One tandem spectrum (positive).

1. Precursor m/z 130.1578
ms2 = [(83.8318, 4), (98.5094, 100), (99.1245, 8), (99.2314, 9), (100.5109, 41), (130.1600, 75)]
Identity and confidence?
Tentative composition C8H20N+. This scan alone may not settle the call. Much of the strong signal is not assigned to this ion. RT 1.4 min.

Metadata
Organism: Homo sapiens
Instrument: maXis
Sample metadata: time: week 6.5; method: C18 positive ESI, maXis Q-TOF; clinical group: healthy; treatment: common beauty products applied; material: skin swab, Foot
Dataset: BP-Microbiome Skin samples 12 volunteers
